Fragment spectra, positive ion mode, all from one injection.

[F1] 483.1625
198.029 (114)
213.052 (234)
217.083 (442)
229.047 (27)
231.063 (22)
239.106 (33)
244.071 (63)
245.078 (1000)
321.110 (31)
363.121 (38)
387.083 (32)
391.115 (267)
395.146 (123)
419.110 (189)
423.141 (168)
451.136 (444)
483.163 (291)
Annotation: Ion formula probably C24H28NaO9+. tR 5.2 min.
Peaks: 483.163 precursor | 451.136 C23H24NaO8+ loss of CH4O | 423.141 C22H24NaO7+ loss of C2H4O2 | 395.146 C21H24NaO6+ loss of C3H4O3 | 245.078 C12H14NaO4+ | 217.083 C11H14NaO3+ | 213.052 C11H10NaO3+ | 198.029 C10H7NaO3+•
Structure candidates for C24H28O9 [M+Na]+, most likely first: 36% COC(=O)C=CC1=CC2C(=O)C(OC)(OC)C1C(C(=O)OC)C2c1ccc(OC)c(OC)c1 | 64% not listed

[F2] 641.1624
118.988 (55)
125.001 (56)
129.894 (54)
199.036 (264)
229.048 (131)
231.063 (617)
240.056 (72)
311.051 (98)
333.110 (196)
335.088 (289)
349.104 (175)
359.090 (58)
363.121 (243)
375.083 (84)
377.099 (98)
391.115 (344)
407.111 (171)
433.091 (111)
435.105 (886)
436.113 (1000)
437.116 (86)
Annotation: Ion formula probably C33H30NaO12+. Another ion of the same compound would help confirm this. tR 5.2 min.
Peaks: 436.113 C22H21NaO8+• | 435.105 C22H20NaO8+ | 433.091 C22H18NaO8+ | 407.111 C21H20NaO7+ | 391.115 C21H20NaO6+ | 377.099 C20H18NaO6+ | 375.083 C20H16NaO6+ | 363.121 C20H20NaO5+ | 359.090 C20H16NaO5+ | 349.104 C19H18NaO5+ | 333.110 C19H18NaO4+ | 231.063 C11H12NaO4+ | 229.048 C11H10NaO4+ | 199.036 C10H8NaO3+

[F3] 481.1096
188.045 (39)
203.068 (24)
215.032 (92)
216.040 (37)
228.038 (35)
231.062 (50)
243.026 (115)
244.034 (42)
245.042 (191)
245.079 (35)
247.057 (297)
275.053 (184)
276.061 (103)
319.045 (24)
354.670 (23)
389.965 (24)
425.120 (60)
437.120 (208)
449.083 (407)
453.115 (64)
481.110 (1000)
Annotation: C23H22NaO10+; most likely C23H22O10 as [M+Na]+. No structure assigned. tR 5.2 min.
Peaks: 481.110 precursor | 453.115 C22H22NaO9+ loss of CO | 425.120 C21H22NaO8+ loss of C2O2 | 319.045 C15H11O8+ | 276.061 C12H13NaO6+• | 275.053 C12H12NaO6+ | 247.057 C11H12NaO5+ | 245.079 C12H14NaO4+ | 245.042 C11H10NaO5+ | 244.034 C11H9NaO5+• | 243.026 C11H8NaO5+ | 231.062 C11H12NaO4+ | 215.032 C10H8NaO4+ | 203.068 C10H12NaO3+

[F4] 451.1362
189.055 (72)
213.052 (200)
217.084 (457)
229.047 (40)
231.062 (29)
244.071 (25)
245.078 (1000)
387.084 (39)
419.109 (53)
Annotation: C23H24NaO8+; most likely C23H24O8 as [M+Na]+. No structure assigned. tR 5.3 min.
Peaks: 245.078 C12H14NaO4+ | 217.084 C11H14NaO3+ | 213.052 C11H10NaO3+ | 189.055 C11H9O3+

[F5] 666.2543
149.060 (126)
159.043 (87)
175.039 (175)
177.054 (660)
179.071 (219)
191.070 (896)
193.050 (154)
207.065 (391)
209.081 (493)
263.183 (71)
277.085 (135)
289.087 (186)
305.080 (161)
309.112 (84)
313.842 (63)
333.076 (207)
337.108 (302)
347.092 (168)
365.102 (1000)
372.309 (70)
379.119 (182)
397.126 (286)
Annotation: Ion formula probably C35H40NO12+. tR 5.2 min.
Peaks: 379.119 C22H19O6+ | 365.102 C21H17O6+ | 347.092 C21H15O5+ | 337.108 C20H17O5+ | 333.076 C20H13O5+ | 309.112 C19H17O4+ | 289.087 C19H13O3+ | 209.081 C11H13O4+ | 207.065 C11H11O4+ | 193.050 C10H9O4+ | 191.070 C11H11O3+ | 179.071 C10H11O3+ | 177.054 C10H9O3+ | 175.039 C10H7O3+ | 159.043 C10H7O2+ | 149.060 C9H9O2+

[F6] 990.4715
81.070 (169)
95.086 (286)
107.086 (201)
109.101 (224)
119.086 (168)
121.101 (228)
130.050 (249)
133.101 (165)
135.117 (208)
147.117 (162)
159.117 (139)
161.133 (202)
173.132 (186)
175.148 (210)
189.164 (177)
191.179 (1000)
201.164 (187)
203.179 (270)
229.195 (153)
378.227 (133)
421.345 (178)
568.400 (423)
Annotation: Small ions: 161.133 C12H17+, 159.117 C12H15+, 147.117 C11H15+, 135.117 C10H15+, 133.101 C10H13+, 130.050 C5H8NO3+, 121.101 C9H13+, 119.086 C9H11+, 109.101 C8H13+, 107.086 C8H11+, 95.086 C7H11+, 81.070 C6H9+. Formula: undetermined. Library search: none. tR 5.2 min.

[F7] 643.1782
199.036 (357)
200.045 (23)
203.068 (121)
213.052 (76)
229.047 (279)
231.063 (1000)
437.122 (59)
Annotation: C33H32NaO12+; most likely C33H32O12 as [M+Na]+. No structure assigned. tR 5.3 min.
Peaks: 437.122 C22H22NaO8+ | 231.063 C11H12NaO4+ | 229.047 C11H10NaO4+ | 213.052 C11H10NaO3+ | 203.068 C10H12NaO3+ | 199.036 C10H8NaO3+

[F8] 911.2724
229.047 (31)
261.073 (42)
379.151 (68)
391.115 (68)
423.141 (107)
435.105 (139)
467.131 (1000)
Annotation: Ion formula probably C46H48NaO18+. tR 5.1 min.
Peaks: 467.131 C23H24NaO9+ | 435.105 C22H20NaO8+ | 423.141 C22H24NaO7+ | 391.115 C21H20NaO6+ | 379.151 C21H24NaO5+ | 261.073 C12H14NaO5+

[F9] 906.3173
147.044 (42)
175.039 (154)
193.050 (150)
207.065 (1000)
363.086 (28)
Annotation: Ion formula probably C46H52NO18+. Another ion of the same compound would help confirm this. tR 5.1 min.
Peaks: 207.065 C11H11O4+ | 193.050 C10H9O4+ | 175.039 C10H7O3+ | 147.044 C9H7O2+

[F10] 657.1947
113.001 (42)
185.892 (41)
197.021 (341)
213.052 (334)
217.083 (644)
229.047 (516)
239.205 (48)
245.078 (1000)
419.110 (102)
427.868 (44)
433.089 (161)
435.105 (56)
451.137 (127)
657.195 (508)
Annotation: Ion formula probably C34H34NaO12+. Another ion of the same compound would help confirm this. tR 5.4 min.
Peaks: 657.195 precursor | 451.137 C23H24NaO8+ | 435.105 C22H20NaO8+ | 419.110 C22H20NaO7+ | 245.078 C12H14NaO4+ | 229.047 C11H10NaO4+ | 217.083 C11H14NaO3+ | 213.052 C11H10NaO3+ | 197.021 C10H6NaO3+

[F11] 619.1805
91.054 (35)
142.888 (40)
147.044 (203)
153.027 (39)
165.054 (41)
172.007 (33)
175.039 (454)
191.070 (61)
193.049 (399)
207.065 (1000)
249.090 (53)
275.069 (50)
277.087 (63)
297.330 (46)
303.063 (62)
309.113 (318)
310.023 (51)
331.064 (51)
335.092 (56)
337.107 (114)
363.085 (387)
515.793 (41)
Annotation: Ion formula probably C33H31O12+. tR 5.2 min.
Peaks: 337.107 C20H17O5+ | 335.092 C20H15O5+ | 309.113 C19H17O4+ | 277.087 C18H13O3+ | 207.065 C11H11O4+ | 193.049 C10H9O4+ | 191.070 C11H11O3+ | 175.039 C10H7O3+ | 165.054 C9H9O3+ | 147.044 C9H7O2+

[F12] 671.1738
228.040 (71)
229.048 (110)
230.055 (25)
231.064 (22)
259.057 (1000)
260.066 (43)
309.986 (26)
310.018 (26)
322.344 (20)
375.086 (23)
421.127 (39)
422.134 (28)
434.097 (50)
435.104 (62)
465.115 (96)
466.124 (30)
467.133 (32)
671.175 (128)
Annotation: Ion formula probably C34H32NaO13+. tR 5.4 min.
Peaks: 671.175 precursor | 465.115 C23H22NaO9+ | 259.057 C12H12NaO5+ | 229.048 C11H10NaO4+

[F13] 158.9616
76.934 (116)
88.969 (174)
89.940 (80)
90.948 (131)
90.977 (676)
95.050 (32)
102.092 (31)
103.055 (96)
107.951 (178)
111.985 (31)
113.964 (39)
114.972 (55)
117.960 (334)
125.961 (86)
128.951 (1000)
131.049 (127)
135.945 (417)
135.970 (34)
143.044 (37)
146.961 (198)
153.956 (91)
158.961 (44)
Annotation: Likely inorganic or metal-containing ion. tR 5.3 min.

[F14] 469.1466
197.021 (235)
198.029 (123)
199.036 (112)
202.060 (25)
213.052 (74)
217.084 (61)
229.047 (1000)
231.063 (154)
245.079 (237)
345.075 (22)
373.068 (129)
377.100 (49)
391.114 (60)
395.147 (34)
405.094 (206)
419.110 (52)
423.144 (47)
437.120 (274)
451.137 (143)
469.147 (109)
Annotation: Ion formula probably C23H26NaO9+. May be an in-source fragment. tR 5.3 min.
Peaks: 469.147 precursor | 451.137 C23H24NaO8+ loss of H2O | 437.120 C22H22NaO8+ loss of CH4O | 377.100 C20H18NaO6+ loss of C3H8O3 | 245.079 C12H14NaO4+ | 231.063 C11H12NaO4+ | 229.047 C11H10NaO4+ | 217.084 C11H14NaO3+ | 213.052 C11H10NaO3+ | 199.036 C10H8NaO3+ | 198.029 C10H7NaO3+• | 197.021 C10H6NaO3+

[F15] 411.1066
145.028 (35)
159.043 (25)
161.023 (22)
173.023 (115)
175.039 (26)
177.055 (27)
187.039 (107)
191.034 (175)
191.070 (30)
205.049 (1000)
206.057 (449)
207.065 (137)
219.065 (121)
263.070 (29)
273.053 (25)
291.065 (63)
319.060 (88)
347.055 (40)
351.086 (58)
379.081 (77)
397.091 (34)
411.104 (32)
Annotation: Ion formula probably C22H19O8+. tR 5.2 min.
Peaks: 411.104 precursor | 379.081 C21H15O7+ loss of CH4O | 351.086 C20H15O6+ loss of C2H4O2 | 319.060 C19H11O5+ loss of C3H8O3 | 291.065 C18H11O4+ | 219.065 C12H11O4+ | 207.065 C11H11O4+ | 206.057 C11H10O4+• | 205.049 C11H9O4+ | 191.034 C10H7O4+ | 187.039 C11H7O3+

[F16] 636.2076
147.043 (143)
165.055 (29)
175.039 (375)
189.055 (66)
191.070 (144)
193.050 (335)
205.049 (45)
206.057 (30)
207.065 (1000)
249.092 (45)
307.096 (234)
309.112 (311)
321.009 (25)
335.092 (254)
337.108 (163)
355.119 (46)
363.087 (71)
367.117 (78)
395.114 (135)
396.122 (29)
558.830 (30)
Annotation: Ion formula probably C33H34NO12+. tR 5.1 min.
Peaks: 395.114 C22H19O7+ | 367.117 C21H19O6+ | 363.087 C21H15O6+ | 355.119 C20H19O6+ | 337.108 C20H17O5+ | 335.092 C20H15O5+ | 309.112 C19H17O4+ | 307.096 C19H15O4+ | 249.092 C17H13O2+ | 207.065 C11H11O4+ | 205.049 C11H9O4+ | 193.050 C10H9O4+ | 191.070 C11H11O3+ | 189.055 C11H9O3+ | 175.039 C10H7O3+ | 147.043 C9H7O2+

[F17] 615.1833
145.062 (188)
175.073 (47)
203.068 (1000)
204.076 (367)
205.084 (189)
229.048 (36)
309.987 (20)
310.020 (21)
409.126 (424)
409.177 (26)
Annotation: Ion formula probably C32H32NaO11+. This scan alone may not settle the call. tR 5.5 min.
Peaks: 409.126 C21H22NaO7+ | 205.084 C10H14NaO3+ | 204.076 C10H13NaO3+• | 203.068 C10H12NaO3+ | 175.073 C9H12NaO2+ | 145.062 C8H10NaO+

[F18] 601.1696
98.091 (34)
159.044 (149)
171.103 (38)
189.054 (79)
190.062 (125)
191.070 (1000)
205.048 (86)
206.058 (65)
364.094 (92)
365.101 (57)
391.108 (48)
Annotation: Ion formula probably C33H29O11+. Another ion of the same compound would help confirm this. tR 5.2 min.
Peaks: 191.070 C11H11O3+ | 190.062 C11H10O3+• | 189.054 C11H9O3+ | 159.044 C10H7O2+

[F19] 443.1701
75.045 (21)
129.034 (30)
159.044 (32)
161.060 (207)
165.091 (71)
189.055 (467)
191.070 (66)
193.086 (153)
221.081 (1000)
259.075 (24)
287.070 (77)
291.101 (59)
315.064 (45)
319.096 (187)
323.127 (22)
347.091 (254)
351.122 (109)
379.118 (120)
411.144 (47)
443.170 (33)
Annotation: Ion formula probably C24H27O8+. tR 5.3 min.
Peaks: 443.170 precursor | 411.144 C23H23O7+ loss of CH4O | 379.118 C22H19O6+ loss of C2H8O2 | 351.122 C21H19O5+ loss of C3H8O3 | 347.091 C21H15O5+ loss of C3H12O3 | 291.101 C19H15O3+ | 221.081 C12H13O4+ | 193.086 C11H13O3+ | 191.070 C11H11O3+ | 189.055 C11H9O3+ | 165.091 C10H13O2+ | 161.060 C10H9O2+

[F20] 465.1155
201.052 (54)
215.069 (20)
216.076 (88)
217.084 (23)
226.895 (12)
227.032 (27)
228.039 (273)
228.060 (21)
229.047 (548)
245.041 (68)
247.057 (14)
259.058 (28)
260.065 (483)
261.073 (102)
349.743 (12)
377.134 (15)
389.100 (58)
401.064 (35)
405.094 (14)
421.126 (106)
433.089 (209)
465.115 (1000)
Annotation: C23H22NaO9+; most likely C23H22O9 as [M+Na]+. No structure assigned. This scan alone may not settle the call. tR 5.2 min.
Peaks: 465.115 precursor | 433.089 C22H18NaO8+ loss of CH4O | 421.126 C22H22NaO7+ loss of CO2 | 389.100 C21H18NaO6+ loss of C2H4O3 | 261.073 C12H14NaO5+ | 260.065 C12H13NaO5+• | 259.058 C12H12NaO5+ | 229.047 C11H10NaO4+ | 228.039 C11H9NaO4+• | 227.032 C11H8NaO4+ | 217.084 C11H14NaO3+ | 216.076 C11H13NaO3+• | 201.052 C10H10NaO3+

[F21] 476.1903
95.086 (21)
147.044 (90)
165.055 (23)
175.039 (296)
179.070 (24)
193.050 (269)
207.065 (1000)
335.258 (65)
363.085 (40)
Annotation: Ion formula probably C24H30NO9+. Another ion of the same compound would help confirm this. tR 5.1 min.
Peaks: 207.065 C11H11O4+ | 193.050 C10H9O4+ | 175.039 C10H7O3+ | 147.044 C9H7O2+

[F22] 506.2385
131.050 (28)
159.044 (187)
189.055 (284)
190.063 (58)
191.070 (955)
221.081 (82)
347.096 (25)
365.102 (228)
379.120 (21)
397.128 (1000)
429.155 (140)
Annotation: C26H36NO9+; most likely C26H32O9 as [M+NH4]+. No structure assigned. tR 5.4 min.
Peaks: 429.155 C23H25O8+ loss of C3H11NO | 221.081 C12H13O4+ | 191.070 C11H11O3+ | 189.055 C11H9O3+ | 159.044 C10H7O2+

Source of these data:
Source: Stachytarpheta cayennensis
Mass spectrometer: Q Exactive
Preparation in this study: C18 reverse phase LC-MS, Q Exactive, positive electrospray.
Material: plant
Method: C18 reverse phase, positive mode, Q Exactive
Latitude and longitude as deposited: 21.63 N, 158.04 W
Extract: methanol-water (4:1)
Project: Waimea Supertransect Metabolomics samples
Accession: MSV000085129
